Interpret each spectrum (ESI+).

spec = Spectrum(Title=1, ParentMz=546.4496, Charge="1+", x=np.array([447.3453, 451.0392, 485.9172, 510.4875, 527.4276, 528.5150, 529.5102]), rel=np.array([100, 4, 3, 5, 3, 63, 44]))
Tentative composition C34H60NO4+. This scan alone may not settle the call. Retention time: 47.1 min.

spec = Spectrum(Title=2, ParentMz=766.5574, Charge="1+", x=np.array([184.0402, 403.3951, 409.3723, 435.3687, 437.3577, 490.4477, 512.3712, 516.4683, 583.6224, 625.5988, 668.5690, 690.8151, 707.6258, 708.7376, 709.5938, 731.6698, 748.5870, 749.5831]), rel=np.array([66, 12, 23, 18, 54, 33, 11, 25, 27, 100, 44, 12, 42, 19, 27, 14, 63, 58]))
Assigned ions: 490.4477 C28H60NO5+, 435.3687 C24H51O6+, 184.0402 C11H6NO2+. Tentative composition C40H81NO10P+. Retention time: 47.1 min.

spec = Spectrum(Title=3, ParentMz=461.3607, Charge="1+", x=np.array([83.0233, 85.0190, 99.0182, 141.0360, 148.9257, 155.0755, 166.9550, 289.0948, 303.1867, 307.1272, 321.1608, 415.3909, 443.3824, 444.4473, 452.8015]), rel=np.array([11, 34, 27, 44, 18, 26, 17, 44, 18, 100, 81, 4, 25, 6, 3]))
Tentative composition C29H49O4+. This scan alone may not settle the call. Much of the strong signal is not assigned to this ion. Retention time: 47.3 min.

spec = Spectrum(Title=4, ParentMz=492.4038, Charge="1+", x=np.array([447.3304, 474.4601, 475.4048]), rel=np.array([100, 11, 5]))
Tentative composition C30H54NO4+. This scan alone may not settle the call. Retention time: 47.4 min.

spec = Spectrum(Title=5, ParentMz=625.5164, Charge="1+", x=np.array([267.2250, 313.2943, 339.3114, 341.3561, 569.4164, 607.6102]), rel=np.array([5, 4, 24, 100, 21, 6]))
Composition C41H69O4+; not identified further. This scan alone may not settle the call. Much of the strong signal is not assigned to this ion. Retention time: 47.5 min.

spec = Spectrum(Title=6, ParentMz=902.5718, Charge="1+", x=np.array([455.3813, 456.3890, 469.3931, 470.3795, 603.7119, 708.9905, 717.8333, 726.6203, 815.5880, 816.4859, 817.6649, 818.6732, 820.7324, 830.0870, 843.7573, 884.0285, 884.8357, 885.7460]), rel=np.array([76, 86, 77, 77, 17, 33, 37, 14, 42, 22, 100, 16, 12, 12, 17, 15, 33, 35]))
Tentative composition C47H85NO13P+. Retention time: 47.5 min.

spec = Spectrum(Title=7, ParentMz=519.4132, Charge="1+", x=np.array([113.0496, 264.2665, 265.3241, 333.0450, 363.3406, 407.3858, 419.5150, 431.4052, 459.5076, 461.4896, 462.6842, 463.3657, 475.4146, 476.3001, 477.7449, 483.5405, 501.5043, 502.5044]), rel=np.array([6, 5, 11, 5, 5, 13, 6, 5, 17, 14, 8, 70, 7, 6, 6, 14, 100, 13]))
Tentative composition C31H55N2O4+. This scan alone may not settle the call. Retention time: 47.5 min.

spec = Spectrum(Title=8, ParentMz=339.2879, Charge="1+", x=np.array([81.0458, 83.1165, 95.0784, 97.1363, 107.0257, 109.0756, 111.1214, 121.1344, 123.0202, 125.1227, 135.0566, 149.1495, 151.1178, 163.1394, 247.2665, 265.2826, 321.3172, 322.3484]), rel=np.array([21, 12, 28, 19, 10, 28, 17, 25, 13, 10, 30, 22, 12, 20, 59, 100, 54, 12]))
Composition C21H39O3+; not identified further. This scan alone may not settle the call. Much of the strong signal is not assigned to this ion. Retention time: 47.6 min.

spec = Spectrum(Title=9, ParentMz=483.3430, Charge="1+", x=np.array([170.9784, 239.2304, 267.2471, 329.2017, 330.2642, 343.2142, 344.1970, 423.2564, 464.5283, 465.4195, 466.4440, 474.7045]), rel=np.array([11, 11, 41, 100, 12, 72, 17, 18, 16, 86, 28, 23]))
Composition C29H48NaO4+; not identified further. This scan alone may not settle the call. Retention time: 47.6 min.

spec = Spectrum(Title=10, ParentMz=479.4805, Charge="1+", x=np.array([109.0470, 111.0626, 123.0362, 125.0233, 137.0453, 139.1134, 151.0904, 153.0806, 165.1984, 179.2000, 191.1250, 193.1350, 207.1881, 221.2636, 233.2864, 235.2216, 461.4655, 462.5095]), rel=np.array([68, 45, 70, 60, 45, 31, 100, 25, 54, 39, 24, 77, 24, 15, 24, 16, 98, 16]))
Low-mass fragments fit 125.0233 C6H5O3+. No formula scored well. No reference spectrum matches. Retention time: 47.7 min.

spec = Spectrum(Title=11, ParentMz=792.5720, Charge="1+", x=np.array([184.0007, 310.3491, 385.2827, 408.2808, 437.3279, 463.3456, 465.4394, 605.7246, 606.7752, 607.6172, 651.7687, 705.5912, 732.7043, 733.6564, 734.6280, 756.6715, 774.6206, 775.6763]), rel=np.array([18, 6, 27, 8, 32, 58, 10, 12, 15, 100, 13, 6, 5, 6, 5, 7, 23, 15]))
Main product ions: 437.3279 C26H45O5+, 184.0007 C3H7NO6P+. Tentative composition C42H83NO10P+. Likely class: Glycerophospholipids. Retention time: 47.7 min.

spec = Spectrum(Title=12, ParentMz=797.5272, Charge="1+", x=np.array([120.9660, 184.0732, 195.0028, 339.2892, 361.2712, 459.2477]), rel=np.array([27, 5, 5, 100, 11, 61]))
Peaks explained: 459.2477 C21H41NaO7P+, 361.2712 C21H38NaO3+, 339.2892 C21H39O3+. Tentative composition C42H79NaO10P+. Retention time: 47.8 min.

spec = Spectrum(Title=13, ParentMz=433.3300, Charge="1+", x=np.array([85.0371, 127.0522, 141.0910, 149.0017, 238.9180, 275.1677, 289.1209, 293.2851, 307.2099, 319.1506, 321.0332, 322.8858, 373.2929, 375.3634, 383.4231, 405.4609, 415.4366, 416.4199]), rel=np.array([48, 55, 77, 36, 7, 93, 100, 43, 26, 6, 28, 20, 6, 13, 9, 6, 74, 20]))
Fragments: 293.2851 C20H37O+, 141.0910 C8H13O2+. Tentative composition C27H45O4+. Much of the strong signal is not assigned to this ion. Retention time: 47.8 min.

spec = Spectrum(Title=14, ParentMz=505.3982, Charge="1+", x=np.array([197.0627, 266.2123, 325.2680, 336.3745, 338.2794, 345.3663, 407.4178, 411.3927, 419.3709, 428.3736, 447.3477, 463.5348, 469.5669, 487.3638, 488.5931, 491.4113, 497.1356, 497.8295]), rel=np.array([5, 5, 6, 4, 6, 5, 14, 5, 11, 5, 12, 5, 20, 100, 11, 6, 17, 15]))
Tentative composition C30H53N2O4+. This scan alone may not settle the call. Retention time: 47.9 min.

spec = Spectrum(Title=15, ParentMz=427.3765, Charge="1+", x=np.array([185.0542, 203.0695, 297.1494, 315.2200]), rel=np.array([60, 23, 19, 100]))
Composition C26H51O4+; not identified further. This scan alone may not settle the call. Much of the strong signal is not assigned to this ion. Retention time: 47.9 min.

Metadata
Organism: Homo sapiens
Mass spectrometer: LTQ Orbitrap Velos
Study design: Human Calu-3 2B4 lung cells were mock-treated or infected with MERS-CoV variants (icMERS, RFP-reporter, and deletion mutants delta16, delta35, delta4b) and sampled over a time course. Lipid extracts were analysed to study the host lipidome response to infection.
Time: 0 hours
Treatment: MERS-CoV expressing RFP infection
Method: lipidomics, positive mode
Material: Calu-3 2B4 cells
Study: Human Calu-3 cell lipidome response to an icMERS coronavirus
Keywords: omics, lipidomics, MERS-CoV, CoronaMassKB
